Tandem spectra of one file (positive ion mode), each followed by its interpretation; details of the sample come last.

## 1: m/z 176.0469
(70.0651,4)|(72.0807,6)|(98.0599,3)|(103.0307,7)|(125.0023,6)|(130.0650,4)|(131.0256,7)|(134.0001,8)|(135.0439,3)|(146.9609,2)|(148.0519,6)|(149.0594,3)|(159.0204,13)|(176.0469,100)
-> Losses from the precursor: NH3 to 159.0204, CO to 148.0519, C3H6 to 134.0001, CH3NO to 131.0256. Candidate ion formulas, none certain: C6H11NO3P+ (76% of fragment height); C7H11ClNO2+ (79% of fragment height). If right, neutral C6H10NO3P, [M+H]+. Under C6H11NO3P+: peaks explained: 159.0204 C6H8O3P+, 134.0001 C3H5NO3P+, 72.0807 C4H10N+, 70.0651 C4H8N+. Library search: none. tR 2.0 min.

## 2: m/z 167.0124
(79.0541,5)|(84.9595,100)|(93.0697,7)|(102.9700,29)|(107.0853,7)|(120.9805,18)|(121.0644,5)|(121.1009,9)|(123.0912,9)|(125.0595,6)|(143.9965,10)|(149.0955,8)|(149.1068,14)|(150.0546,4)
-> Likely calcium adduct ion: CaC5H7N2O2+. This scan alone may not settle the call. tR 2.0 min.

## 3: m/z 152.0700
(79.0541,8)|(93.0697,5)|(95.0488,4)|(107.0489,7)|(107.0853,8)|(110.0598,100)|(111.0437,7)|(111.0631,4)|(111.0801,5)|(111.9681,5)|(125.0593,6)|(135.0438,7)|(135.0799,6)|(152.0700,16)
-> Likely formula C8H9NO2 ([M+H]+, ion C8H10NO2+). tR 2.0 min.
Possible structures for C8H9NO2 [M+H]+ (probability): 0.26 Acetaminophen, CC(=O)Nc1ccc(O)cc1 | 0.04 3-Acetamidophenol, CC(=O)Nc1cccc(O)c1 | 0.70 other
Peak formulas, by exact mass: 152.0700 C8H10NO2+ precursor | 135.0438 C8H7O2+ (loss of NH3) | 125.0593 C7H9O2+ (loss of HCN) | 111.0437 C6H7O2+ (loss of C2H3N) | 110.0598 C6H8NO+ (loss of C2H2O) | 107.0489 C7H7O+ (loss of CH3NO) | 95.0488 C6H7O+ (loss of C2H3NO) | 93.0697 C7H9+ (loss of CHNO2) | 79.0541 C6H7+ (loss of C2H3NO2)

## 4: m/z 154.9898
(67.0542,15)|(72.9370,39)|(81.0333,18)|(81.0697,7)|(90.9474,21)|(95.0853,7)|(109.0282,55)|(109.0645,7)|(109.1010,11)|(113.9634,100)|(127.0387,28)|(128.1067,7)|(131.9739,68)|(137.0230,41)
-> Likely iron adduct ion: FeC4H7N2O+. tR 2.0 min.

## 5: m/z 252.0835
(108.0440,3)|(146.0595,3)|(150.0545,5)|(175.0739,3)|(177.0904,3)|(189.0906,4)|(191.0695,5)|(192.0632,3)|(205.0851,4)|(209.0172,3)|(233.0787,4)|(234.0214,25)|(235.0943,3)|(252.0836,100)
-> The ion is C10H15NNaO5+. Another ion of the same compound would help confirm this. tR 2.0 min.

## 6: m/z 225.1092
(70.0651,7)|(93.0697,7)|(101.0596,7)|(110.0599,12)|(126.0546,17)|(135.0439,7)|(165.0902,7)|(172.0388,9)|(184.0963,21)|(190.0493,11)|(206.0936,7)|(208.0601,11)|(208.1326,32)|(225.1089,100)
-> Low-mass fragments fit 101.0596 C5H9O2+, 70.0651 C4H8N+. Commonly read as 70.0651 (proline immonium), though other structures fit. No formula scored well. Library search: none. tR 1.9 min.

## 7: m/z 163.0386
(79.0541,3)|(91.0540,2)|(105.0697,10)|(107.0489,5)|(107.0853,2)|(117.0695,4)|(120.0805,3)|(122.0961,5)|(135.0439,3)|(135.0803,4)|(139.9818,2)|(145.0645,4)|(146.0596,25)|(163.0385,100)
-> Losses from the precursor: CO to 135.0439. Low-mass fragments fit 107.0489 C7H7O+, 91.0540 C7H7+. No formula scored well. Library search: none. tR 2.0 min.

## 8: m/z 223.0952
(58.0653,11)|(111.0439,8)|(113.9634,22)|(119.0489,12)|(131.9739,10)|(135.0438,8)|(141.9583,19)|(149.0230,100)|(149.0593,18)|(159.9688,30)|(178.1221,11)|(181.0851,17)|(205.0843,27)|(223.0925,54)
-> Losses from the precursor: H2O to 205.0843, C2H2O to 181.0851. Low-mass fragments fit 111.0439 C6H7O2+, 58.0653 C3H8N+. No formula scored well. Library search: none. tR 2.0 min.

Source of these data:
Organism or sample type: Alternaria
Mass spectrometer: Q Exactive
Preparation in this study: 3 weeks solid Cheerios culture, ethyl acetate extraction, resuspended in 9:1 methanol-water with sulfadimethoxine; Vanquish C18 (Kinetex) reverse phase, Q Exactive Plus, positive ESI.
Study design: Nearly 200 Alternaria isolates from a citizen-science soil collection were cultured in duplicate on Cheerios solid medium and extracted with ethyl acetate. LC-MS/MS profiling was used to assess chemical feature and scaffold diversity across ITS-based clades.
Material: fungal culture extract
Extract: ethyl acetate
Time: 3 weeks
Method: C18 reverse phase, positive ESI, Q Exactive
Study: Chemical and Genetic Fungal Diversity
MassIVE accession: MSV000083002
